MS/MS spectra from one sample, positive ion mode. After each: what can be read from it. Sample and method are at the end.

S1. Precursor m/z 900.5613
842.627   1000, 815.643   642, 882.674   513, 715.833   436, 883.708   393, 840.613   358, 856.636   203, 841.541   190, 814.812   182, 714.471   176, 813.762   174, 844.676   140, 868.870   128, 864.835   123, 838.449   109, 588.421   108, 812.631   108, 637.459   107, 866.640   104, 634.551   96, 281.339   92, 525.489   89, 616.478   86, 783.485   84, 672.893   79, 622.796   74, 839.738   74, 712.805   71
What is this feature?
Ion formula probably C47H83NO13P+. Another ion of the same compound would help confirm this. Some main peaks are unassigned, so the spectrum may be mixed. It comes off at 44.8 min.

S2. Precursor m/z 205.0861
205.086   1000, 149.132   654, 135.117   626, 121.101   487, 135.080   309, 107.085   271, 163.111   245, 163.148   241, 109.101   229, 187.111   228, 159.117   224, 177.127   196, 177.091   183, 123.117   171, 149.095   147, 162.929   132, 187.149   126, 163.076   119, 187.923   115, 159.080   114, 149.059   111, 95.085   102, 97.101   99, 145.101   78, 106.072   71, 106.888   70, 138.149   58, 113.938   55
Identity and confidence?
Composition C12H13O3+; not identified further. It comes off at 44.9 min.

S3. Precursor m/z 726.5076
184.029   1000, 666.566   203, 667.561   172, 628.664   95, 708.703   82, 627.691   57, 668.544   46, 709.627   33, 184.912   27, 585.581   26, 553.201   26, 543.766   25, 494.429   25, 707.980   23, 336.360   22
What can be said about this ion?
Ion formula probably C40H73NO8P+. It comes off at 45.0 min.
Annotated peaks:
184.029 C8H9O3P+•

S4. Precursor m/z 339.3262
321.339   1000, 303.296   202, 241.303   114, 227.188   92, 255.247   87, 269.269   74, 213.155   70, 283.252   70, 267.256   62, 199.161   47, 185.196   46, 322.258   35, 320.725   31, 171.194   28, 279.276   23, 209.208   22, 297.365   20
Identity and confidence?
Composition C22H43O2+; not identified further. A better scan would help confirm this. Some main peaks are unassigned, so the spectrum may be mixed. It comes off at 45.1 min.

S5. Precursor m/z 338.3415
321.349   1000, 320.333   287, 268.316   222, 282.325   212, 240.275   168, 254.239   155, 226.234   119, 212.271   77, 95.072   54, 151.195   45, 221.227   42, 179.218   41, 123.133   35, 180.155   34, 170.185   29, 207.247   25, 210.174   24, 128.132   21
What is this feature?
Composition C22H44NO+; not identified further. Another ion of the same compound would help confirm this. It comes off at 45.1 min.

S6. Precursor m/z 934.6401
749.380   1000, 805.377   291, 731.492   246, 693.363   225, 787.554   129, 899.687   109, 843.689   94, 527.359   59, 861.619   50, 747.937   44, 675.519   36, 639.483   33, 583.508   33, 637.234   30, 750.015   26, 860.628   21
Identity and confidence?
Ion formula probably C56H88NO10+. A better scan would help confirm this. Some main peaks are unassigned, so the spectrum may be mixed. It comes off at 45.1 min.

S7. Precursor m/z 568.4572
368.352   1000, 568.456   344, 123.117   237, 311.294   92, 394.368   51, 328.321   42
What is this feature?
Likely formula C33H61NO6 ([M+H]+, ion C33H62NO6+). It comes off at 45.2 min.
Annotated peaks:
123.117 C9H15+
311.294 C20H39O2+
328.321 C20H42NO2+
368.352 C23H46NO2+
394.368 C25H48NO2+
568.456 precursor
Chance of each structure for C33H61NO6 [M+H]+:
CCCCCCCCCCCCCCCCCC(=O)OCCN1C(C)(C)CC(OC(=O)CCC(=O)O)CC1(C)C (in silico) 21%
other 79%

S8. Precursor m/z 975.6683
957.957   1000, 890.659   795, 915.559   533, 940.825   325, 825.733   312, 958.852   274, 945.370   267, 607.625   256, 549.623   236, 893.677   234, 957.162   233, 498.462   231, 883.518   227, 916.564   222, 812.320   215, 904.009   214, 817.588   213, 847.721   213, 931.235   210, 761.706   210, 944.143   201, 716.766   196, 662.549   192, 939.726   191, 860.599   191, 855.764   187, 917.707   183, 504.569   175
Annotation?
Ion formula probably C58H91N2O10+. Another ion of the same compound would help confirm this. Some main peaks are unassigned, so the spectrum may be mixed. It comes off at 45.3 min.

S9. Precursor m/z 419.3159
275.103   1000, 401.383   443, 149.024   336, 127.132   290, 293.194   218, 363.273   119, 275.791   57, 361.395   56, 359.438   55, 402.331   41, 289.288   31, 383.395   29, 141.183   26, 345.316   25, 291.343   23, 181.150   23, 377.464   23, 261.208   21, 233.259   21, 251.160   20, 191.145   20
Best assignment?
Ion formula probably C26H43O4+. Some main peaks are unassigned, so the spectrum may be mixed. It comes off at 45.3 min.

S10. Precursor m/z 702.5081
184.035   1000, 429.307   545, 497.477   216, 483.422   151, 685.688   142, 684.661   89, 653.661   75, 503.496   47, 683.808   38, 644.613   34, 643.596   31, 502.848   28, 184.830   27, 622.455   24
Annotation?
Formula candidates: C38H73NO8P+ (58% of fragment height). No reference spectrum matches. It comes off at 45.4 min.

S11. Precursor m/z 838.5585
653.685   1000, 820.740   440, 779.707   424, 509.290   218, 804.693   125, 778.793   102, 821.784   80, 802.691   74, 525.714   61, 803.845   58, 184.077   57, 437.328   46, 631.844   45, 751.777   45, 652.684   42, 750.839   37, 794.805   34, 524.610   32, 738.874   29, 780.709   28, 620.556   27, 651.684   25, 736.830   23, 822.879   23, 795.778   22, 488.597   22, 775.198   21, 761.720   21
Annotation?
Ion formula probably C46H81NO10P+. Some main peaks are unassigned, so the spectrum may be mixed. It comes off at 45.6 min.

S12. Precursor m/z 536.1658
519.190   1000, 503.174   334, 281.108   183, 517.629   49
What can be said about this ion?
Reads as siloxane background ion. A better scan would help confirm this. It comes off at 45.8 min.

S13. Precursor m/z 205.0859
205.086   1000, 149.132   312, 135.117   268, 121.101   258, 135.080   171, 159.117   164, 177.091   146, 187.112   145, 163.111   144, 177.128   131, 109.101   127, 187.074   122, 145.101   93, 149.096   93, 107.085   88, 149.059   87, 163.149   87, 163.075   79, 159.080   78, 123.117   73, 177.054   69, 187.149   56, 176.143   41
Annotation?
Composition C12H13O3+; not identified further. It comes off at 46.0 min.

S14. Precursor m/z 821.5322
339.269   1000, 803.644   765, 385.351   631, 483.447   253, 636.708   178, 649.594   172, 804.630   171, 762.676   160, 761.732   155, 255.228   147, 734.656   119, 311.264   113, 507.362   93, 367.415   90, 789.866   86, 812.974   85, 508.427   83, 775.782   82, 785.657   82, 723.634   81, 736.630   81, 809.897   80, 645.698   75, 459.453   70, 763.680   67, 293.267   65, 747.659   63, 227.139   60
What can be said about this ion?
Composition C46H78O10P+; not identified further. A better scan would help confirm this. Some main peaks are unassigned, so the spectrum may be mixed. It comes off at 46.1 min.

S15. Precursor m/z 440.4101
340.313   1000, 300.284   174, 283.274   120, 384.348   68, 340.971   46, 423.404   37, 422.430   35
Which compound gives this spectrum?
Composition C27H54NO3+; not identified further. A better scan would help confirm this. It comes off at 46.2 min.
Annotated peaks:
340.313 C25H40+•
384.348 C23H46NO3+ (loss of C4H8)

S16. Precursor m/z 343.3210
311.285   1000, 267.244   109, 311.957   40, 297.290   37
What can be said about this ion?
Composition C21H43O3+; not identified further. A better scan would help confirm this. Some main peaks are unassigned, so the spectrum may be mixed. It comes off at 46.2 min.

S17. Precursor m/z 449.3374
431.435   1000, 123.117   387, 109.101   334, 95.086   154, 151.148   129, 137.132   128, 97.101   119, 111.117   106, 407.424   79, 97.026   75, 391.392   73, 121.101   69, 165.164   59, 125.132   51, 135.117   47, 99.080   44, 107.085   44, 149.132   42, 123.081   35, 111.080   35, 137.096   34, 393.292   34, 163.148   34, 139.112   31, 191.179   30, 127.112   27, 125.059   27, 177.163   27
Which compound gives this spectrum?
Fragments with one fitting formula: 165.164 C12H21+, 151.148 C11H19+, 137.132 C10H17+, 125.132 C9H17+, 123.117 C9H15+, 121.101 C9H13+, 111.117 C8H15+, 109.101 C8H13+, 97.101 C7H13+, 95.086 C7H11+. No formula scored well. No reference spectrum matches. It comes off at 46.2 min.

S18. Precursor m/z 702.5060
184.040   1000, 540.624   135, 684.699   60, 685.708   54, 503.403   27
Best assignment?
Tentatively the lipid PC 30:2 (C38H72NO8P, [M+H]+). It comes off at 46.5 min.
Annotated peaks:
184.040 C11H6NO2+

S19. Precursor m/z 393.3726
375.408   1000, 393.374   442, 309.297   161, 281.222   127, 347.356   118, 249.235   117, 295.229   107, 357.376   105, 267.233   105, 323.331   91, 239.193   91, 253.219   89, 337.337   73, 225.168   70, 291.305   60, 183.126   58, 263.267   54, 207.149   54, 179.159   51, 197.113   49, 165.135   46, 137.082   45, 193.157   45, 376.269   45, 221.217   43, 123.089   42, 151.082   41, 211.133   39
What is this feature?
Ion formula probably C26H49O2+. A better scan would help confirm this. Some main peaks are unassigned, so the spectrum may be mixed. It comes off at 46.5 min.

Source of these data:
Species: Homo sapiens
Mass spectrometer: LTQ Orbitrap Velos
Material: primary lung fibroblasts
Method: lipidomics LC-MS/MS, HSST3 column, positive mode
Treatment: mock infection (control)
Time: 36 h
Data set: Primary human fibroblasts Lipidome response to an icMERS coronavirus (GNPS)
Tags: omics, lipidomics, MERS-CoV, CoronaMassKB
